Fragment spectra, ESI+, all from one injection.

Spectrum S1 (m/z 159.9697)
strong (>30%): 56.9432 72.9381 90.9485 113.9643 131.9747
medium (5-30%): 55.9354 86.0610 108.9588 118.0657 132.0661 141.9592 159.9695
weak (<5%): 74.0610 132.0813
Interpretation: Likely inorganic or metal-containing ion. It comes off at 3.2 min.

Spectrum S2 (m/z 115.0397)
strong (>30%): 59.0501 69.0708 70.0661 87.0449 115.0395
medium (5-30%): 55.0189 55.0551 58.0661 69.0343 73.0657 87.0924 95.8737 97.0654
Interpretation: Neutral losses: CO to 87.0449, CH2O2 to 69.0343, C2H4O2 to 55.0189. Small ions: 87.0449 C4H7O2+, 69.0343 C4H5O+, 59.0501 C3H7O+, 55.0551 C4H7+, 55.0189 C3H3O+. No confident formula. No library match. It comes off at 3.2 min.

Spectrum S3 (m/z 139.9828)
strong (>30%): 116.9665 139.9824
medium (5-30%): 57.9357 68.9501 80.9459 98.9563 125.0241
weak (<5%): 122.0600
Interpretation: Likely inorganic or metal-containing ion. It comes off at 3.2 min.

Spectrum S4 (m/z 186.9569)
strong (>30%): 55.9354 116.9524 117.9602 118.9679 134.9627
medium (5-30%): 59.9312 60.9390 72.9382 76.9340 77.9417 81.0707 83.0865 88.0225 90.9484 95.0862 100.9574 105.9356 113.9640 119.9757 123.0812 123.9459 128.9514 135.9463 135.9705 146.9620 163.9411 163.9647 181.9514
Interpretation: Likely inorganic or metal-containing ion. It comes off at 3.3 min.

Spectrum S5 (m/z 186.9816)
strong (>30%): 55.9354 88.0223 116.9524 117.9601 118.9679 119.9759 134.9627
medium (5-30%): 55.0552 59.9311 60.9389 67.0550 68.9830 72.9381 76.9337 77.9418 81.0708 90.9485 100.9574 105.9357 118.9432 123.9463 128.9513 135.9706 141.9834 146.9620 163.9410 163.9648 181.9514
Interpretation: Likely inorganic or metal-containing ion. It comes off at 3.3 min.

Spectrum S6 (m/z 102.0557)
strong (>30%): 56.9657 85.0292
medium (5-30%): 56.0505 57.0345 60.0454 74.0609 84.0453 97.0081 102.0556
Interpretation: Likely formula C4H7NO2 ([M+H]+, ion C4H8NO2+). It comes off at 3.3 min.
Peak formulas, by exact mass: 102.0556 C4H8NO2+ precursor; 85.0292 C4H5O2+ (loss of NH3); 84.0453 C4H6NO+ (loss of H2O); 74.0609 C3H8NO+ (loss of CO); 60.0454 C2H6NO+ (loss of C2H2O); 57.0345 C3H5O+ (loss of CH3NO); 56.0505 C3H6N+ (loss of CH2O2)
Candidates for C4H7NO2 [M+H]+, with the chance of each: Acetoacetamide, CC(=O)CC(N)=O (0.27); none of these (0.73)

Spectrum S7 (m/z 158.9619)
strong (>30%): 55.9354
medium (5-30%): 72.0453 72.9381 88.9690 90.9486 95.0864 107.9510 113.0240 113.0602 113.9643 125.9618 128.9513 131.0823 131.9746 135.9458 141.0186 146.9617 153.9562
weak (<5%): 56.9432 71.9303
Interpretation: Likely iron adduct ion: FeC3H5NO3+. It comes off at 3.3 min.

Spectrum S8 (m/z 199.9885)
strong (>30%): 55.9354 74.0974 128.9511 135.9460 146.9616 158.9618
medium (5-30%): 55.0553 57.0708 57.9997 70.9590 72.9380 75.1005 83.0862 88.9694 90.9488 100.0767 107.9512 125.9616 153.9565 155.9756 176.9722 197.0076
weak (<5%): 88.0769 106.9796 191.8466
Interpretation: Likely inorganic or metal-containing ion. It comes off at 3.3 min.

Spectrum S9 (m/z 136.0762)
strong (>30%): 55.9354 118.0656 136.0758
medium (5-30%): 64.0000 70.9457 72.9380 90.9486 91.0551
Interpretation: Ion formula C8H10NO+; adduct and structure open. This scan alone may not settle the call. It comes off at 3.3 min.

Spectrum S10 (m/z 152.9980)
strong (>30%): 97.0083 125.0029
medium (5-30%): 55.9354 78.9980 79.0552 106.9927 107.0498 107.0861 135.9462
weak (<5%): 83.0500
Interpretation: Likely metal adduct ion. It comes off at 3.4 min.

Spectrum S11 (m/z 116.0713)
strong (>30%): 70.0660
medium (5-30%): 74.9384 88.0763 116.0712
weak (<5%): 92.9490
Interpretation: Likely Proline, O=C(O)C1CCCN1 (C5H9NO2, [M+H]+). It comes off at 3.4 min.
Peak formulas, by exact mass: 116.0712 C5H10NO2+ precursor; 88.0763 C4H10NO+ (loss of CO); 70.0660 C4H8N+ pyrrolinium (proline/pyrrolidine immonium)
Candidates for C5H9NO2 [M+H]+, with the chance of each: Proline, O=C(O)C1CCCN1 (0.72); none of these (0.28)

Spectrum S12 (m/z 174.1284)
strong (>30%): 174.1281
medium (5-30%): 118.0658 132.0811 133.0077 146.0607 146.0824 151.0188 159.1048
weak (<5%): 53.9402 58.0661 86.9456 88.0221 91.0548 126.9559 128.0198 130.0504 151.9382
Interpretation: Likely 2,2,4-Trimethyl-1,2-dihydroquinoline, CC1=CC(C)(C)Nc2ccccc21 (C12H15N, [M+H]+). It comes off at 3.5 min.

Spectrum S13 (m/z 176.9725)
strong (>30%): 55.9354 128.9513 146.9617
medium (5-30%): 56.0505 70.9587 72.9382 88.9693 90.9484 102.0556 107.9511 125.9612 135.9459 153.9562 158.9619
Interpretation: Likely inorganic or metal-containing ion. It comes off at 3.5 min.

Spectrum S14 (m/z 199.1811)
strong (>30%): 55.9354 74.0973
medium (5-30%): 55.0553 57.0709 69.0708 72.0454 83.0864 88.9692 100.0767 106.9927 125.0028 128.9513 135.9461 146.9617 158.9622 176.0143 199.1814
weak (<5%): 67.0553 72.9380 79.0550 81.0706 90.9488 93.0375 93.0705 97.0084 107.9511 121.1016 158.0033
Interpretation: Ion formula probably C11H23N2O+. It comes off at 3.5 min.
Peak formulas, by exact mass: 199.1814 C11H23N2O+ precursor; 121.1016 C9H13+ (loss of C2H10N2O); 100.0767 C5H10NO+ (loss of C6H13N); 93.0705 C7H9+; 83.0864 C6H11+; 81.0706 C6H9+; 79.0550 C6H7+; 74.0973 C4H12N+; 72.0454 C3H6NO+; 69.0708 C5H9+; 67.0553 C5H7+; 57.0709 C4H9+; 55.0553 C4H7+
Candidates for C11H22N2O [M+H]+, with the chance of each: 3-cyclohexyl-1,1-diethylurea, CCN(CC)C(=O)NC1CCCCC1 (0.35); none of these (0.65)

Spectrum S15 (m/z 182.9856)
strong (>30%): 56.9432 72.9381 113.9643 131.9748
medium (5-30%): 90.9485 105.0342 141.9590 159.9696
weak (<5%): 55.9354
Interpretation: Likely inorganic or metal-containing ion. It comes off at 3.6 min.

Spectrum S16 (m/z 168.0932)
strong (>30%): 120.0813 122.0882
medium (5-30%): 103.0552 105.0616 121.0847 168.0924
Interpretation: Neutral losses: CH2O2 to 122.0882. Small ions: 103.0552 C8H7+. No confident formula. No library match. It comes off at 3.6 min.

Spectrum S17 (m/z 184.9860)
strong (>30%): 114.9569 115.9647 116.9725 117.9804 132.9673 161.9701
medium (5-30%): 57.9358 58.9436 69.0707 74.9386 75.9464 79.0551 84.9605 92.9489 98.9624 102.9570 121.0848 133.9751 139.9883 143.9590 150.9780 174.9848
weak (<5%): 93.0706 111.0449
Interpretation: Likely inorganic or metal-containing ion. It comes off at 3.6 min.

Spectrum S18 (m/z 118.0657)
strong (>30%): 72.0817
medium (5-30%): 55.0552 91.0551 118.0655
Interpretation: Ion formula probably C8H8N+. Much of the strong signal is not assigned to this ion. It comes off at 3.6 min.

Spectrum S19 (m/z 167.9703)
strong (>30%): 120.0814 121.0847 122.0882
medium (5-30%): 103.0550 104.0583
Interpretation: No confident formula. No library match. It comes off at 3.6 min.

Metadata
Species: Mus musculus domesticus
Instrument: Q Exactive
Study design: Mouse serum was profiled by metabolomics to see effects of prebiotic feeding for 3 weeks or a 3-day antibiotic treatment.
Material: serum
Title: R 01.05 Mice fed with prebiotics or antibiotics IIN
